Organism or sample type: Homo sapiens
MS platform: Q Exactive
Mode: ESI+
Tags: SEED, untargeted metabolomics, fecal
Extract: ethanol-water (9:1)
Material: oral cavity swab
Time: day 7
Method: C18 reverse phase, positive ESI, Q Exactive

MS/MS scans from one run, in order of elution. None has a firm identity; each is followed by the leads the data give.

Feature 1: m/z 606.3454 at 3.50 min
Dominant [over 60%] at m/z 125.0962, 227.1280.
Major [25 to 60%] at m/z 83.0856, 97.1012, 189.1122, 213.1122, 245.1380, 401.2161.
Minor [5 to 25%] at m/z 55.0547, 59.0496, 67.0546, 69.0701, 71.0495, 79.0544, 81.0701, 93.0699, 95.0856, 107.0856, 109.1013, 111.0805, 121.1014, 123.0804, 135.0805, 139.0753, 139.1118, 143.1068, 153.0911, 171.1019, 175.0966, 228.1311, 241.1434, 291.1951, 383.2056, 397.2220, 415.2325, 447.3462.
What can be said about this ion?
Tentative composition C29H52NO12+.
Peaks:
- m/z 55.0547 C4H7+
- m/z 59.0496 C3H7O+
- m/z 67.0546 C5H7+
- m/z 69.0701 C5H9+
- m/z 71.0495 C4H7O+
- m/z 79.0544 C6H7+
- m/z 81.0701 C6H9+
- m/z 83.0856 C6H11+
- m/z 93.0699 C7H9+
- m/z 95.0856 C7H11+
- m/z 97.1012 C7H13+
- m/z 107.0856 C8H11+
- m/z 109.1013 C8H13+
- m/z 111.0805 C7H11O+
- m/z 121.1014 C9H13+
- m/z 139.0753 C8H11O2+
- m/z 139.1118 C9H15O+
- m/z 143.1068 C8H15O2+
- m/z 153.0911 C9H13O2+
- m/z 171.1019 C9H15O3+
- m/z 175.0966 C8H15O4+
- m/z 189.1122 C9H17O4+
- m/z 213.1122 C11H17O4+
- m/z 227.1280 C12H19O4+
- m/z 241.1434 C13H21O4+
- m/z 245.1380 C12H21O5+
- m/z 291.1951 C18H27O3+
- m/z 383.2056 C20H31O7+
- m/z 397.2220 C21H33O7+
- m/z 401.2161 C20H33O8+
- m/z 415.2325 C21H35O8+
- m/z 447.3462 C28H47O4+

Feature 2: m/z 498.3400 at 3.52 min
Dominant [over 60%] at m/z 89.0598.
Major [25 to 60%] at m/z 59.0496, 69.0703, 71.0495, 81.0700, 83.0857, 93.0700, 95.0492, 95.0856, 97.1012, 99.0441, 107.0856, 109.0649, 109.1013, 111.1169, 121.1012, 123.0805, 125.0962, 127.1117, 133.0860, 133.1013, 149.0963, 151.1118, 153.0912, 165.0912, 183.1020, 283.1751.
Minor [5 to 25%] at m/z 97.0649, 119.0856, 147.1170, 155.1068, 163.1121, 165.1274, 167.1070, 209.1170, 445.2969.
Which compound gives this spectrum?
Fragments with one fitting formula: 163.1121 C11H15O+, 155.1068 C9H15O2+, 151.1118 C10H15O+, 149.0963 C10H13O+, 147.1170 C11H15+, 133.1013 C10H13+, 133.0860 C6H13O3+, 121.1012 C9H13+, 119.0856 C9H11+, 111.1169 C8H15+, 109.1013 C8H13+, 109.0649 C7H9O+, 107.0856 C8H11+, 99.0441 C5H7O2+, 97.1012 C7H13+, 97.0649 C6H9O+, 95.0856 C7H11+, 95.0492 C6H7O+, 93.0700 C7H9+, 89.0598 C4H9O2+, 83.0857 C6H11+, 81.0700 C6H9+, 71.0495 C4H7O+, 69.0703 C5H9+, 59.0496 C3H7O+. Often a marker: 133.0860 (polyethylene glycol unit), 89.0598 (polyethylene glycol unit); isomers are possible. Ranked ion formulas (unconfirmed): C25H49NNaO7+ (score 0.15, explains 100%). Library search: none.

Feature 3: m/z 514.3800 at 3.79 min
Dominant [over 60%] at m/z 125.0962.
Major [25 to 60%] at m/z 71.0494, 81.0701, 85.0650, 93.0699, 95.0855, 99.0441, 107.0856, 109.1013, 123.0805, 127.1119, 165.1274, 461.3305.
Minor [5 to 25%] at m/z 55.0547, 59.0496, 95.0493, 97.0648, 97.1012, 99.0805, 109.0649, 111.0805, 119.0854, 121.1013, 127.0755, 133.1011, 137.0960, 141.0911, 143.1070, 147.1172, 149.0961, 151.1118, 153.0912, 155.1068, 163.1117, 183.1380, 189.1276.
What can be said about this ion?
Fragments with one fitting formula: 155.1068 C9H15O2+, 147.1172 C11H15+, 143.1070 C8H15O2+, 141.0911 C8H13O2+, 133.1011 C10H13+, 127.1119 C8H15O+, 127.0755 C7H11O2+, 121.1013 C9H13+, 119.0854 C9H11+, 111.0805 C7H11O+, 109.1013 C8H13+, 109.0649 C7H9O+, 107.0856 C8H11+, 99.0805 C6H11O+, 99.0441 C5H7O2+, 97.1012 C7H13+, 97.0648 C6H9O+, 95.0855 C7H11+, 95.0493 C6H7O+, 93.0699 C7H9+, 85.0650 C5H9O+, 81.0701 C6H9+, 71.0494 C4H7O+, 59.0496 C3H7O+, 55.0547 C4H7+. Formula: undetermined. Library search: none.

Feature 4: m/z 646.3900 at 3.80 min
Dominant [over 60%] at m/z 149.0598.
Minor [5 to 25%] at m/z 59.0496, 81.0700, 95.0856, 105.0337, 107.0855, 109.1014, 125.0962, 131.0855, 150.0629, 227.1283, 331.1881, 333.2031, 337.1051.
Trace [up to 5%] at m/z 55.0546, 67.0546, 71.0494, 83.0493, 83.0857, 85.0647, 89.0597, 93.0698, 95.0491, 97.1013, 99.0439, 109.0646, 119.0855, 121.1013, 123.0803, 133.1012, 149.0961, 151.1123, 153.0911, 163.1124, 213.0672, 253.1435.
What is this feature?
Fragments with one fitting formula: 131.0855 C10H11+, 109.1014 C8H13+, 107.0855 C8H11+, 95.0856 C7H11+, 81.0700 C6H9+, 59.0496 C3H7O+. Formula: undetermined. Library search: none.

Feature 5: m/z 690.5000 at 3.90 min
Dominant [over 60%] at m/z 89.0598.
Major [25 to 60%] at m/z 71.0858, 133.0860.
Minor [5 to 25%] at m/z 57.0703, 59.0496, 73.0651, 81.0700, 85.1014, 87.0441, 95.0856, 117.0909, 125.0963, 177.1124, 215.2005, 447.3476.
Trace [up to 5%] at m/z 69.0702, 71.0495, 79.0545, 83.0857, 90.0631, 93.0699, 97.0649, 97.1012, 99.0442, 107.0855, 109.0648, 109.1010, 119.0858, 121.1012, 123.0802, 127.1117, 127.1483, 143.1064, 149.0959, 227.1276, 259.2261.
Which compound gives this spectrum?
Tentatively CCCCCCCCCOCCOCCOCCOCCOCCOCCOCCOCCOCCOCCOCCOCCO (C33H68O13, [M+NH4]+). Likely class: Organooxygen compounds.
Ranked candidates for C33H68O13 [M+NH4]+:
- CCCCCCCCCOCCOCCOCCOCCOCCOCCOCCOCCOCCOCCOCCOCCO: 0.50
- none of these: 0.50
Peaks:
- m/z 57.0703 C4H9+
- m/z 59.0496 C3H7O+
- m/z 69.0702 C5H9+
- m/z 71.0858 C5H11+
- m/z 73.0651 C4H9O+
- m/z 81.0700 C6H9+
- m/z 83.0857 C6H11+
- m/z 85.1014 C6H13+
- m/z 87.0441 C4H7O2+
- m/z 89.0598 C4H9O2+
- m/z 93.0699 C7H9+
- m/z 95.0856 C7H11+
- m/z 97.0649 C6H9O+
- m/z 97.1012 C7H13+
- m/z 99.0442 C5H7O2+
- m/z 107.0855 C8H11+
- m/z 109.1010 C8H13+
- m/z 117.0909 C6H13O2+
- m/z 127.1117 C8H15O+
- m/z 133.0860 C6H13O3+
- m/z 177.1124 C8H17O4+
- m/z 215.2005 C13H27O2+
- m/z 259.2261 C15H31O3+

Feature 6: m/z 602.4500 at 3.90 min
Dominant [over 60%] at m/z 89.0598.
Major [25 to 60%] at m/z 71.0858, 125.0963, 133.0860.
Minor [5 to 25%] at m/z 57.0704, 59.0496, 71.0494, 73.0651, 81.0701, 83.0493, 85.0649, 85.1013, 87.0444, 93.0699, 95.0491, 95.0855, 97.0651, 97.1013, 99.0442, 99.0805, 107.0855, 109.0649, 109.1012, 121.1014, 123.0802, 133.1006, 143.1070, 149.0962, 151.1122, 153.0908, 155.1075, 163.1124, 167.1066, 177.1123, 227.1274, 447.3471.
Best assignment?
[M+NH4]+ of C29H60O11; a weak lead is CCCCCCCCCOCCOCCOCCOCCOCCOCCOCCOCCOCCOCCO or something close to it. Likely class: Organooxygen compounds.
Ranked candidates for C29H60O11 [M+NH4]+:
- CCCCCCCCCOCCOCCOCCOCCOCCOCCOCCOCCOCCOCCO: 0.38
- none of these: 0.62
Peaks:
- m/z 57.0704 C4H9+
- m/z 59.0496 C3H7O+
- m/z 71.0494 C4H7O+
- m/z 71.0858 C5H11+
- m/z 73.0651 C4H9O+
- m/z 81.0701 C6H9+
- m/z 83.0493 C5H7O+
- m/z 85.0649 C5H9O+
- m/z 85.1013 C6H13+
- m/z 87.0444 C4H7O2+
- m/z 89.0598 C4H9O2+
- m/z 93.0699 C7H9+
- m/z 95.0491 C6H7O+
- m/z 95.0855 C7H11+
- m/z 97.0651 C6H9O+
- m/z 97.1013 C7H13+
- m/z 99.0442 C5H7O2+
- m/z 99.0805 C6H11O+
- m/z 107.0855 C8H11+
- m/z 109.0649 C7H9O+
- m/z 109.1012 C8H13+
- m/z 121.1014 C9H13+
- m/z 133.0860 C6H13O3+
- m/z 133.1006 C10H13+
- m/z 143.1070 C8H15O2+
- m/z 149.0962 C10H13O+
- m/z 151.1122 C10H15O+
- m/z 153.0908 C9H13O2+
- m/z 155.1075 C9H15O2+
- m/z 163.1124 C11H15O+
- m/z 167.1066 C10H15O2+
- m/z 177.1123 C8H17O4+
- m/z 227.1274 C12H19O4+

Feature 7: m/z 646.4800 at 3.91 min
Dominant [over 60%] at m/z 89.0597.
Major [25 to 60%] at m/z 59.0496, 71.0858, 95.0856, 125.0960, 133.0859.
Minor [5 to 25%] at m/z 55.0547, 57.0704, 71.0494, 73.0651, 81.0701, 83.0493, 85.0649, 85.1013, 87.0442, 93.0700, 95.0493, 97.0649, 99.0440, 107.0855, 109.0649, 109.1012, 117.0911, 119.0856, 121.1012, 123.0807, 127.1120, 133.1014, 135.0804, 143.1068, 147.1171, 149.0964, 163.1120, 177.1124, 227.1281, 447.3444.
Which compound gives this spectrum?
Ranked ion formulas (unconfirmed): C35H69NO7P+ (score 0.68, explains 96%). The first would be C35H68NO7P as [M+H]+. Assuming C35H69NO7P+: main product ions: 227.1281 C12H19O4+, 163.1120 C11H15O+, 149.0964 C10H13O+, 147.1171 C11H15+, 143.1068 C8H15O2+, 133.1014 C10H13+, 127.1120 C8H15O+, 121.1012 C9H13+, 119.0856 C9H11+, 117.0911 C6H13O2+, 109.1012 C8H13+, 109.0649 C7H9O+, 107.0855 C8H11+, 99.0440 C5H7O2+, 97.0649 C6H9O+, 95.0856 C7H11+, 95.0493 C6H7O+, 93.0700 C7H9+, 87.0442 C4H7O2+, 85.1013 C6H13+, 85.0649 C5H9O+, 83.0493 C5H7O+, 81.0701 C6H9+, 73.0651 C4H9O+, 71.0858 C5H11+, 71.0494 C4H7O+, 59.0496 C3H7O+, 57.0704 C4H9+, 55.0547 C4H7+. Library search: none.

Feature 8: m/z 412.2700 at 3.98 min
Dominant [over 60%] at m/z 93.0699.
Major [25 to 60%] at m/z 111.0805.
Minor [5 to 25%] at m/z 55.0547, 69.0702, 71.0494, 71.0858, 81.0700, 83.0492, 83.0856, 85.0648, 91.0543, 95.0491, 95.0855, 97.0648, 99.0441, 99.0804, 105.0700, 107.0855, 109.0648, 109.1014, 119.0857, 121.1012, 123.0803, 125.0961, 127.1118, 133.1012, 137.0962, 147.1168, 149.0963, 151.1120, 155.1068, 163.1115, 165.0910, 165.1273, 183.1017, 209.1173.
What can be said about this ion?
Ranked ion formulas (unconfirmed): C22H38NO6+ (score 0.85, explains 100%). Assuming C22H38NO6+: peaks explained: 209.1173 C12H17O3+, 183.1017 C10H15O3+, 165.1273 C11H17O+, 165.0910 C10H13O2+, 163.1115 C11H15O+, 155.1068 C9H15O2+, 151.1120 C10H15O+, 149.0963 C10H13O+, 147.1168 C11H15+, 137.0962 C9H13O+, 133.1012 C10H13+, 127.1118 C8H15O+, 121.1012 C9H13+, 119.0857 C9H11+, 111.0805 C7H11O+, 109.1014 C8H13+, 109.0648 C7H9O+, 107.0855 C8H11+, 105.0700 C8H9+, 99.0804 C6H11O+, 99.0441 C5H7O2+, 97.0648 C6H9O+, 95.0855 C7H11+, 95.0491 C6H7O+, 93.0699 C7H9+, 91.0543 C7H7+, 85.0648 C5H9O+, 83.0856 C6H11+, 83.0492 C5H7O+, 81.0700 C6H9+, 71.0858 C5H11+, 71.0494 C4H7O+, 69.0702 C5H9+, 55.0547 C4H7+. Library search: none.

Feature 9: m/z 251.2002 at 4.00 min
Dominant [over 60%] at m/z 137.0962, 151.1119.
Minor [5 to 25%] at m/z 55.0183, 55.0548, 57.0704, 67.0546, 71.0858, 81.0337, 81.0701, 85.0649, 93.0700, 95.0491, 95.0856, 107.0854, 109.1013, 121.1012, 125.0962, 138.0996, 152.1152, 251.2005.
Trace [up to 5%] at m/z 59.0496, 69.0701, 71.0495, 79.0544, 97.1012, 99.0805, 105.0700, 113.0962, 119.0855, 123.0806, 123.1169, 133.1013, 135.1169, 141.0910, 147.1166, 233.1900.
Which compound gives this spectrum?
The ion is C16H27O2+. A better scan would help confirm this.
Peaks:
- m/z 55.0183 C3H3O+
- m/z 55.0548 C4H7+
- m/z 57.0704 C4H9+
- m/z 67.0546 C5H7+
- m/z 71.0858 C5H11+
- m/z 81.0337 C5H5O+
- m/z 81.0701 C6H9+
- m/z 85.0649 C5H9O+
- m/z 93.0700 C7H9+
- m/z 95.0491 C6H7O+
- m/z 95.0856 C7H11+
- m/z 99.0805 C6H11O+
- m/z 107.0854 C8H11+
- m/z 109.1013 C8H13+
- m/z 119.0855 C9H11+
- m/z 121.1012 C9H13+
- m/z 135.1169 C10H15+
- m/z 137.0962 C9H13O+
- m/z 151.1119 C10H15O+
- m/z 251.2005 precursor

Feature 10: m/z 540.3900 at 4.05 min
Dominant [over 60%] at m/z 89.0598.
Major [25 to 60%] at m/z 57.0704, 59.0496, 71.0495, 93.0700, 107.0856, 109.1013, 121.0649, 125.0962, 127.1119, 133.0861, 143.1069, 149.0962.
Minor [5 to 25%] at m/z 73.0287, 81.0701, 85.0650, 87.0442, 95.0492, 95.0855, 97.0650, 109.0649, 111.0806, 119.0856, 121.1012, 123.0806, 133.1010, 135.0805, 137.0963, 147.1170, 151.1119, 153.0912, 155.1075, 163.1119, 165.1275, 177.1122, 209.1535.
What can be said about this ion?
Tentative composition C30H54NO7+.
Peaks:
- m/z 57.0704 C4H9+
- m/z 59.0496 C3H7O+
- m/z 71.0495 C4H7O+
- m/z 73.0287 C3H5O2+
- m/z 81.0701 C6H9+
- m/z 85.0650 C5H9O+
- m/z 87.0442 C4H7O2+
- m/z 93.0700 C7H9+
- m/z 95.0492 C6H7O+
- m/z 95.0855 C7H11+
- m/z 97.0650 C6H9O+
- m/z 107.0856 C8H11+
- m/z 109.0649 C7H9O+
- m/z 109.1013 C8H13+
- m/z 111.0806 C7H11O+
- m/z 119.0856 C9H11+
- m/z 121.0649 C8H9O+
- m/z 121.1012 C9H13+
- m/z 127.1119 C8H15O+
- m/z 133.1010 C10H13+
- m/z 137.0963 C9H13O+
- m/z 143.1069 C8H15O2+
- m/z 147.1170 C11H15+
- m/z 149.0962 C10H13O+
- m/z 151.1119 C10H15O+
- m/z 153.0912 C9H13O2+
- m/z 155.1075 C9H15O2+
- m/z 163.1119 C11H15O+
- m/z 165.1275 C11H17O+
- m/z 209.1535 C13H21O2+

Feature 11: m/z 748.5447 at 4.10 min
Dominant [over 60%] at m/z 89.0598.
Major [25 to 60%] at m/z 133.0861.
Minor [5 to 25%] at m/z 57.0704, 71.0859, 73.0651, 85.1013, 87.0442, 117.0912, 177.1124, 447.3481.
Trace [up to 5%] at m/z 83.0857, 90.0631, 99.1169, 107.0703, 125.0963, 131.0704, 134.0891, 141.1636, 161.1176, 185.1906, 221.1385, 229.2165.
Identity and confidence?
[M+NH4]+ of C36H74O14; a weak lead is CCCCCCCCCCOCCOCCOCCOCCOCCOCCOCCOCCOCCOCCOCCOCCOCCO or something close to it. Likely class: Organooxygen compounds.
Ranked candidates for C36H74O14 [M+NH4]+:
- CCCCCCCCCCOCCOCCOCCOCCOCCOCCOCCOCCOCCOCCOCCOCCOCCO: 0.61
- none of these: 0.39
Peaks:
- m/z 57.0704 C4H9+
- m/z 71.0859 C5H11+
- m/z 73.0651 C4H9O+
- m/z 85.1013 C6H13+
- m/z 87.0442 C4H7O2+
- m/z 89.0598 C4H9O2+
- m/z 117.0912 C6H13O2+
- m/z 133.0861 C6H13O3+
- m/z 177.1124 C8H17O4+

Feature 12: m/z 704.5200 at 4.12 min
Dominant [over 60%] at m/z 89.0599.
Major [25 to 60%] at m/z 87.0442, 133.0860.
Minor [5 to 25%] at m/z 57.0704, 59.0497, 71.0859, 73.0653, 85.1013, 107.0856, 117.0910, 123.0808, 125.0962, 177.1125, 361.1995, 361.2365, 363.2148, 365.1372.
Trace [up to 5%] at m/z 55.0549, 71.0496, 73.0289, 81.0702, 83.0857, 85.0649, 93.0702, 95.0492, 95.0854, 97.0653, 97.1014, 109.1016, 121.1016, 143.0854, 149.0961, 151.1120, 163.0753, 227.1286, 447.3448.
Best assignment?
[M+NH4]+ of C34H70O13; a weak lead is CCCCCCCCCCOCCOCCOCCOCCOCCOCCOCCOCCOCCOCCOCCOCCO or something close to it. Likely class: Organooxygen compounds.
Ranked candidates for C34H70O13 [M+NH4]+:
- CCCCCCCCCCOCCOCCOCCOCCOCCOCCOCCOCCOCCOCCOCCOCCO: 0.53
- none of these: 0.47
Peaks:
- m/z 55.0549 C4H7+
- m/z 57.0704 C4H9+
- m/z 59.0497 C3H7O+
- m/z 71.0496 C4H7O+
- m/z 71.0859 C5H11+
- m/z 73.0289 C3H5O2+
- m/z 73.0653 C4H9O+
- m/z 85.1013 C6H13+
- m/z 87.0442 C4H7O2+
- m/z 89.0599 C4H9O2+
- m/z 107.0856 C8H11+
- m/z 117.0910 C6H13O2+
- m/z 133.0860 C6H13O3+
- m/z 149.0961 C10H13O+
- m/z 163.0753 C10H11O2+
- m/z 177.1125 C8H17O4+
- m/z 227.1286 C12H19O4+
- m/z 361.1995 C21H29O5+
- m/z 361.2365 C22H33O4+

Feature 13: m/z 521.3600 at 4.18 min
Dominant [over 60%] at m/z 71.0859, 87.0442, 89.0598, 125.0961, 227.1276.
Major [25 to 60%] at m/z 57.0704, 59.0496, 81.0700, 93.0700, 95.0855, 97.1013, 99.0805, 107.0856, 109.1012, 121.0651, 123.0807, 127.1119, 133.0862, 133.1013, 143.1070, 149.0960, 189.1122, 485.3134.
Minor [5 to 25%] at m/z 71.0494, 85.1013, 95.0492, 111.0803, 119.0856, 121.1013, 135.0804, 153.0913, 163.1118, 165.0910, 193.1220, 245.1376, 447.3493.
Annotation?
Ranked ion formulas (unconfirmed): C27H54O7P+ (score 0.54, explains 95%); C29H49N2O6+ (score 0.20, explains 100%). The first would be C27H53O7P as [M+H]+. Assuming C27H54O7P+: fragment formulas: 227.1276 C12H19O4+, 193.1220 C12H17O2+, 189.1122 C9H17O4+, 165.0910 C10H13O2+, 163.1118 C11H15O+, 153.0913 C9H13O2+, 149.0960 C10H13O+, 143.1070 C8H15O2+, 133.1013 C10H13+, 127.1119 C8H15O+, 121.1013 C9H13+, 121.0651 C8H9O+, 119.0856 C9H11+, 111.0803 C7H11O+, 109.1012 C8H13+, 107.0856 C8H11+, 99.0805 C6H11O+, 97.1013 C7H13+, 95.0855 C7H11+, 95.0492 C6H7O+, 93.0700 C7H9+, 87.0442 C4H7O2+, 85.1013 C6H13+, 81.0700 C6H9+, 71.0859 C5H11+, 71.0494 C4H7O+, 59.0496 C3H7O+, 57.0704 C4H9+. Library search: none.

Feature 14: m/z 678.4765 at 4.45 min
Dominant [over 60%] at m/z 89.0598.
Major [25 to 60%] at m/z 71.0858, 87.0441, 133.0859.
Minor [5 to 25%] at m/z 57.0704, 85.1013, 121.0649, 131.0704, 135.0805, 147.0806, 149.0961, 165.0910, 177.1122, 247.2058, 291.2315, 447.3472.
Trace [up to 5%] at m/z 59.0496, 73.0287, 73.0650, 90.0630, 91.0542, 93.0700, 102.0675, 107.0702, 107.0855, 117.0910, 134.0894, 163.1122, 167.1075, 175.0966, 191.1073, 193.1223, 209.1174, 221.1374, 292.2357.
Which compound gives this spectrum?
[M+NH4]+ of C35H64O11; a weak lead is CCCCCCCCCc1ccc(OCCOCCOCCOCCOCCOCCOCCOCCOCCOCCO)cc1 or something close to it.
Ranked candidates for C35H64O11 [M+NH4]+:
- CCCCCCCCCc1ccc(OCCOCCOCCOCCOCCOCCOCCOCCOCCOCCO)cc1: 0.17
- CCCCCCC(C)(C)c1ccc(OCCOCCOCCOCCOCCOCCOCCOCCOCCOCCO)cc1: 0.14
- CC(C)CC(C)CC(C)c1ccc(OCCOCCOCCOCCOCCOCCOCCOCCOCCOCCO)cc1: 0.06
- none of these: 0.63
Peaks:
- m/z 57.0704 C4H9+
- m/z 71.0858 C5H11+
- m/z 73.0287 C3H5O2+
- m/z 73.0650 C4H9O+
- m/z 85.1013 C6H13+
- m/z 87.0441 C4H7O2+
- m/z 89.0598 C4H9O2+
- m/z 121.0649 C8H9O+
- m/z 131.0704 C6H11O3+
- m/z 133.0859 C6H13O3+
- m/z 147.0806 C10H11O+
- m/z 149.0961 C10H13O+
- m/z 163.1122 C11H15O+
- m/z 165.0910 C10H13O2+
- m/z 177.1122 C8H17O4+
- m/z 247.2058 C17H27O+
- m/z 291.2315 C19H31O2+

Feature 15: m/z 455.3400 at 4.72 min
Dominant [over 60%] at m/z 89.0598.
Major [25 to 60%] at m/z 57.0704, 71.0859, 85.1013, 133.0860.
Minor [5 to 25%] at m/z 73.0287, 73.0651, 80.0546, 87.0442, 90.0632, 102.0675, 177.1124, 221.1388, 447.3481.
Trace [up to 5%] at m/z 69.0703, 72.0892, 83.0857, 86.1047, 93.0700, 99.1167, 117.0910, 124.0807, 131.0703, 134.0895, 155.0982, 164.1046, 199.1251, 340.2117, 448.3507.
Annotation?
Fragments with one fitting formula: 133.0860 C6H13O3+, 89.0598 C4H9O2+, 87.0442 C4H7O2+, 85.1013 C6H13+, 73.0651 C4H9O+, 73.0287 C3H5O2+, 71.0859 C5H11+, 57.0704 C4H9+. Often a marker: 133.0860 (polyethylene glycol unit), 89.0598 (polyethylene glycol unit); isomers are possible. Formula: undetermined. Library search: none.

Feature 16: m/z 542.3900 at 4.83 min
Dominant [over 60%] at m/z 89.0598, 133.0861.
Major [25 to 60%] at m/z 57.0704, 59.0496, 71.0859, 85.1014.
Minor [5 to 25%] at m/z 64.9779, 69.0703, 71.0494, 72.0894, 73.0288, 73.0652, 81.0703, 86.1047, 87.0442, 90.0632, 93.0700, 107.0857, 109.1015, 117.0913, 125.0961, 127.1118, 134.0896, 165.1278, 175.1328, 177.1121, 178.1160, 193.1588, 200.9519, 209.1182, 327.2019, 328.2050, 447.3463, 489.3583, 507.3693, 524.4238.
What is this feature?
Tentative composition C26H56NO10+. The call may need more than this one scan.
Ranked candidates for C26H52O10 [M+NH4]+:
- CC(=O)OCC(C)OCC(C)OCC(C)OCC(C)OCC(C)OCC(C)OCC(C)OCC(C)O (in silico): 0.09
- CC(=O)OCCCOCCCOCCCOCCCOCCCOCCCOCCCOCCCO: 0.05
- none of these: 0.86
Peaks:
- m/z 57.0704 C4H9+
- m/z 59.0496 C3H7O+
- m/z 69.0703 C5H9+
- m/z 71.0494 C4H7O+
- m/z 71.0859 C5H11+
- m/z 73.0288 C3H5O2+
- m/z 73.0652 C4H9O+
- m/z 81.0703 C6H9+
- m/z 85.1014 C6H13+
- m/z 87.0442 C4H7O2+
- m/z 89.0598 C4H9O2+
- m/z 93.0700 C7H9+
- m/z 107.0857 C8H11+
- m/z 109.1015 C8H13+
- m/z 117.0913 C6H13O2+
- m/z 127.1118 C8H15O+
- m/z 133.0861 C6H13O3+
- m/z 165.1278 C11H17O+
- m/z 175.1328 C9H19O3+
- m/z 177.1121 C8H17O4+
- m/z 193.1588 C13H21O+
- m/z 209.1182 C12H17O3+
- m/z 327.2019 C14H31O8+
